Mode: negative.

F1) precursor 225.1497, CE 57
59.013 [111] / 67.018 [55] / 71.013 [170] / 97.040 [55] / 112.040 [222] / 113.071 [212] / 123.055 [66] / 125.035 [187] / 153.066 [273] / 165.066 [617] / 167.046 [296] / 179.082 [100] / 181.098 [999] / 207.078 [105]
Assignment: Unassigned. The spectrum may be mixed. It comes off at 66 s.

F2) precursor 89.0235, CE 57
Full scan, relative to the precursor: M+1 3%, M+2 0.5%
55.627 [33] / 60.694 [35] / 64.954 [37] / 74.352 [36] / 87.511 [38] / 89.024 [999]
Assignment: The ion is C3H5O3-. This scan alone may not settle the call. It comes off at 66 s.

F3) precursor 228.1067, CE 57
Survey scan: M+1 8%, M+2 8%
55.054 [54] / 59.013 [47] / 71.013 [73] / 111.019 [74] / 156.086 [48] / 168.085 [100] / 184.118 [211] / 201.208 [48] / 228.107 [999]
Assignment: The ion is C10H15N2O4-. The selected precursor is its M+1 isotope peak. It comes off at 67 s.

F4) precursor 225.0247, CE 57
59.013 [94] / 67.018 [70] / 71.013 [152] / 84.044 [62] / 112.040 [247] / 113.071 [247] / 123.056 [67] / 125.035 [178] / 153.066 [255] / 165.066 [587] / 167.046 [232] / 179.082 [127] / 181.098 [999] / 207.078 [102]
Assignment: No confident match or formula. The spectrum may be mixed. It comes off at 67 s.

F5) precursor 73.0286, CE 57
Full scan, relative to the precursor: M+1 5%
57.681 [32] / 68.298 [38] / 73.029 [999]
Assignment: Best ion formula, uncertain: C3H5O2-. Another ion of the same compound would help confirm this. It comes off at 68 s.

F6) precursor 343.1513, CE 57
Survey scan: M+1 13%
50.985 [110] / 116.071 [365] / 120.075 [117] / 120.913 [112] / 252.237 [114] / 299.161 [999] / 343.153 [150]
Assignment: Best ion formula, uncertain: C15H23N2O7-. This scan alone may not settle the call. It comes off at 68 s.
Fragment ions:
m/z 116.071 C5H10NO2-
m/z 299.161 C14H23N2O5- (CO2 lost)

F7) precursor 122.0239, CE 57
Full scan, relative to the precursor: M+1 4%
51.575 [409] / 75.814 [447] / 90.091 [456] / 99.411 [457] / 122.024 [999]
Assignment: Best ion formula, uncertain: C6H4NO2-. This scan alone may not settle the call. Much of the strong signal is not assigned to this ion. It comes off at 68 s.

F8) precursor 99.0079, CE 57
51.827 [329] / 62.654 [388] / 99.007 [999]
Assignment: The ion is C4H3O3-. This scan alone may not settle the call. It comes off at 68 s.

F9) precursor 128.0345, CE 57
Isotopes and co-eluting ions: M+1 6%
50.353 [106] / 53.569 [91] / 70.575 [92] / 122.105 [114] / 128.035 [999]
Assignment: Best ion formula, uncertain: C5H6NO3-. This scan alone may not settle the call. It comes off at 68 s.

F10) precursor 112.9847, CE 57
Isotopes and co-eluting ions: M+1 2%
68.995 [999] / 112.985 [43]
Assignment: Likely Trifluoroacetic acid, O=C(O)C(F)(F)F (C2HF3O2, [M-H]-). Class: Carboxylic acids and derivatives. This scan alone may not settle the call. It comes off at 69 s.
Fragment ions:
m/z 68.995 CF3- (CO2 lost)
m/z 112.985 C2F3O2- (precursor)
Structure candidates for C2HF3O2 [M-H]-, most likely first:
76% Trifluoroacetic acid, O=C(O)C(F)(F)F
24% other

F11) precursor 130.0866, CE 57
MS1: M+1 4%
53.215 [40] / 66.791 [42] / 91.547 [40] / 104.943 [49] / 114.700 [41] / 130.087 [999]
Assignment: The ion is C6H12NO2-. May be an in-source fragment. It comes off at 69 s.

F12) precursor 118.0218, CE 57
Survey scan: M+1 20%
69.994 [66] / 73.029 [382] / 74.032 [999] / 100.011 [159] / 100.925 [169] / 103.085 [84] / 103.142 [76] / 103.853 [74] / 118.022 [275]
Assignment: The ion is C4H5O4-. The selected precursor is its M+1 isotope peak. It comes off at 69 s.

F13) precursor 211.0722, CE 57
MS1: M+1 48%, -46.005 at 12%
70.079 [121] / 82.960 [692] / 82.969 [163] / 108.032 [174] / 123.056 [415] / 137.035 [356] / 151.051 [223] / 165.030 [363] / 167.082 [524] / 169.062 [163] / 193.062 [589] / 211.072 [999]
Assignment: Losses from the precursor: H2O to 193.062, CO2 to 167.082, C2H6O to 165.030, C2H4O2 to 151.051. It comes off at 70 s.

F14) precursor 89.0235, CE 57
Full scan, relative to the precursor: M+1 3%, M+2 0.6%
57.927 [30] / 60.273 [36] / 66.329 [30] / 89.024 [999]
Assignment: The ion is C3H5O3-. This scan alone may not settle the call. It comes off at 71 s.

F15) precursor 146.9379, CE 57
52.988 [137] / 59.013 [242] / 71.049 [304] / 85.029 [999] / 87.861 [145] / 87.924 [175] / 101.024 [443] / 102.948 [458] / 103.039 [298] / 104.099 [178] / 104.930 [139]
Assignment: Losses from the precursor: CO2 to 102.948. The spectrum may be mixed. It comes off at 72 s.

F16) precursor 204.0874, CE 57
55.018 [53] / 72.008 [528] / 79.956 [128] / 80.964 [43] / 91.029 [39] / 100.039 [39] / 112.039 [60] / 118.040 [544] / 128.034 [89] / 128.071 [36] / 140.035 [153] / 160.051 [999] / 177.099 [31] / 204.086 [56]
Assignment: The ion is C8H14NO5-. Much of the strong signal is not assigned to this ion. The spectrum may be mixed. It comes off at 72 s.

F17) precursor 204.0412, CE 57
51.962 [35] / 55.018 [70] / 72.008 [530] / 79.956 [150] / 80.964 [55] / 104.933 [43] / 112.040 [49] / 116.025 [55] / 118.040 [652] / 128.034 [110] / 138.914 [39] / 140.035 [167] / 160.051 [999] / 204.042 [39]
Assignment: Likely formula C9H7N3O3 ([M-H]-, ion C9H6N3O3-). The spectrum may be mixed. It comes off at 72 s.
Fragment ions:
m/z 55.018 C3H3O-
m/z 72.008 C2H2NO2-
m/z 118.040 C6H4N3- (C3H2O3 lost)
m/z 160.051 C8H6N3O- (CO2 lost)
m/z 204.042 C9H6N3O3- (precursor)

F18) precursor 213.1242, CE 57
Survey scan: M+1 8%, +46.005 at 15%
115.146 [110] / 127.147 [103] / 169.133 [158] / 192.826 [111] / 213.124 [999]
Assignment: Best ion formula, uncertain: C10H17N2O3-. It comes off at 73 s.

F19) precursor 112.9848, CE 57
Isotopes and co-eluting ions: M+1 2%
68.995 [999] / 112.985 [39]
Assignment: Likely Trifluoroacetic acid, O=C(O)C(F)(F)F (C2HF3O2, [M-H]-). This scan alone may not settle the call. It comes off at 73 s.
Fragment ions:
m/z 68.995 CF3- (CO2 lost)
m/z 112.985 C2F3O2- (precursor)
Structure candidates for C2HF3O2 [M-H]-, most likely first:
78% Trifluoroacetic acid, O=C(O)C(F)(F)F
22% other

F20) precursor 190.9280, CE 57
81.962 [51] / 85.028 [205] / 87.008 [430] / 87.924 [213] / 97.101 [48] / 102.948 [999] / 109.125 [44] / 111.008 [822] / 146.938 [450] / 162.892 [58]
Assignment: Reads as inorganic or metal-containing ion. The spectrum may be mixed. It comes off at 75 s.

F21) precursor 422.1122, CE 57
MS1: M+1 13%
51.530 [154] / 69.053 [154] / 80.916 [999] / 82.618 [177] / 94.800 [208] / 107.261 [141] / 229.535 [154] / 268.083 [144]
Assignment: Best ion formula, uncertain: C17H23BrN7O-. The selected precursor is its M+2 isotope peak. It comes off at 75 s.

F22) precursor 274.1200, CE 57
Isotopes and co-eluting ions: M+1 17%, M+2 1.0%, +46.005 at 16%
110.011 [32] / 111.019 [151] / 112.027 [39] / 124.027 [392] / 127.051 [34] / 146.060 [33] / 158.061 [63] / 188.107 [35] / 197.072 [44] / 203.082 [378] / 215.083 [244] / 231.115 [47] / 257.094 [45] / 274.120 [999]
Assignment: [M-H]- of C14H17N3O3; probably Cyclo(S-Phe-S-Gln), NC(=O)CCC1NC(=O)C(Cc2ccccc2)NC1=O or a near isomer. It comes off at 75 s.
Fragment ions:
m/z 111.019 C4H3N2O2-
m/z 127.051 C5H7N2O2-
m/z 146.060 C9H8NO-
m/z 158.061 C10H8NO-
m/z 188.107 C12H14NO- (C2H2N2O2 lost)
m/z 197.072 C12H9N2O- (C2H7NO2 lost)
m/z 203.082 C11H11N2O2- (C3H5NO lost)
m/z 215.083 C12H11N2O2- (C2H5NO lost)
m/z 257.094 C14H13N2O3- (NH3 lost)
m/z 274.120 C14H16N3O3- (precursor)
Structure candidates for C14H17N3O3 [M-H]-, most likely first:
71% Cyclo(S-Phe-S-Gln), NC(=O)CCC1NC(=O)C(Cc2ccccc2)NC1=O
29% other

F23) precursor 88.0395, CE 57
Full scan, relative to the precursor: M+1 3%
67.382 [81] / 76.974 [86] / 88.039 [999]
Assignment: Best ion formula, uncertain: C3H6NO2-. May be an in-source fragment. It comes off at 75 s.

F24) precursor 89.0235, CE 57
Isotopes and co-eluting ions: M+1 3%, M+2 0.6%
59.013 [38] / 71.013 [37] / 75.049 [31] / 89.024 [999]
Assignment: Best ion formula, uncertain: C3H5O3-. May be an in-source fragment. It comes off at 75 s.
Fragment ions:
m/z 59.013 C2H3O2- (CH2O lost)
m/z 71.013 C3H3O2- (H2O lost)
m/z 89.024 C3H5O3- (precursor)

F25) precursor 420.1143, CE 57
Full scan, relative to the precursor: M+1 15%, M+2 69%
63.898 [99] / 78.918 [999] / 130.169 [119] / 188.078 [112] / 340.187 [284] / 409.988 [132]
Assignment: Best ion formula, uncertain: C17H23BrN7O-. This scan alone may not settle the call. It comes off at 75 s.
Fragment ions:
m/z 78.918 Br-
m/z 340.187 C17H22N7O- (HBr lost)

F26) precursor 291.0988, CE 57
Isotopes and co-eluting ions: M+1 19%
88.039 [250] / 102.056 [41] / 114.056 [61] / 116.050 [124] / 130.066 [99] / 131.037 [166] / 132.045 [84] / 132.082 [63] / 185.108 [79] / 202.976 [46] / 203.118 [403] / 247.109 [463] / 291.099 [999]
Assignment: Best ion formula, uncertain: C14H15N2O5-. It comes off at 76 s.
Fragment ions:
m/z 88.039 C3H6NO2-
m/z 102.056 C4H8NO2-
m/z 114.056 C5H8NO2-
m/z 116.050 C8H6N-
m/z 130.066 C9H8N-
m/z 132.045 C8H6NO-
m/z 132.082 C9H10N-
m/z 185.108 C12H13N2-
m/z 203.118 C12H15N2O- (C2O4 lost)
m/z 247.109 C13H15N2O3- (CO2 lost)
m/z 291.099 C14H15N2O5- (precursor)

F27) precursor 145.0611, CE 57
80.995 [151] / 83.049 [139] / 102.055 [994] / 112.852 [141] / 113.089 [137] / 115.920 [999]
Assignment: The ion is C5H9N2O3-. This scan alone may not settle the call. Much of the strong signal is not assigned to this ion. The spectrum may be mixed. It comes off at 76 s.

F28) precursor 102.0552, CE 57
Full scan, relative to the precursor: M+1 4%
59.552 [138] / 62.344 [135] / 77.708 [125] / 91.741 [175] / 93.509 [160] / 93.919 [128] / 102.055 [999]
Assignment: The ion is C4H8NO2-. May be an in-source fragment. It comes off at 76 s.

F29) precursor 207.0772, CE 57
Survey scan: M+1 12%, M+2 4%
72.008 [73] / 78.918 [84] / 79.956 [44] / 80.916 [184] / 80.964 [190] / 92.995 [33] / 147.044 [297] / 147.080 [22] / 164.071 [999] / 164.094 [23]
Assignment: Likely N-carbamoylphenylalanine, NC(=O)NC(Cc1ccccc1)C(=O)O (C10H12N2O3, [M-H]-). It comes off at 76 s.
Fragment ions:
m/z 72.008 C2H2NO2-
m/z 147.044 C9H7O2- (piece *C(Cc1ccccc1)C(=O)O)
m/z 164.071 C9H10NO2- (HNCO lost)
Structure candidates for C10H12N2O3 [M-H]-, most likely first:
77% N-carbamoylphenylalanine, NC(=O)NC(Cc1ccccc1)C(=O)O
23% other

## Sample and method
Mass spectrometer: Thermo Q Exactive HF hybrid Orbitrap
Study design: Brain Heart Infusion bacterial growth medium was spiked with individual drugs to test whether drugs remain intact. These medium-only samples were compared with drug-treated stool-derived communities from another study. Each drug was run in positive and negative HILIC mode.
Medium: Brain Heart Infusion
Material: bacterial growth medium
Dose: 20 µM
Run type: medium control
Treatment: Tetrahydrozolinehydrochloride
Project: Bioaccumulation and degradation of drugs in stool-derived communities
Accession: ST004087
